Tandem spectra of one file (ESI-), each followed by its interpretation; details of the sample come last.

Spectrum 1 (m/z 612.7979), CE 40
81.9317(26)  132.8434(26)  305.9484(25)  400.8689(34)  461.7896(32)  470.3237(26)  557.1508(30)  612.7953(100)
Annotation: Reads as inorganic or metal-containing ion. Estimated probability 0.65. tR 1487 s.

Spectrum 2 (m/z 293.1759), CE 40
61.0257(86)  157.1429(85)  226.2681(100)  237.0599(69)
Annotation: Ion formula probably C17H25O4-. Much of the strong signal is not assigned to this ion. tR 165 s.

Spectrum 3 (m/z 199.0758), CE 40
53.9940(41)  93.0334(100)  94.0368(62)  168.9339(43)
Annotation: Ion formula probably C13H11O2-. Much of the strong signal is not assigned to this ion. tR 202 s.

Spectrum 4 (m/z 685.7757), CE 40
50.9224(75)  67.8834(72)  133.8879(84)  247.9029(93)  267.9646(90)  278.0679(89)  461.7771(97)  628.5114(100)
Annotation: Reads as inorganic or metal-containing ion. Estimated probability 0.65. tR 1483 s.

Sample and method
Acquired on: Thermo Q Exactive Orbitrap
Run type: medium control
Material: DMEM with 10% fetal bovine serum
Run details: group: VEH; chromatography: HILIC; SeQuant ZIC-pHILIC 5um polymer, 150x2.1mm
Study: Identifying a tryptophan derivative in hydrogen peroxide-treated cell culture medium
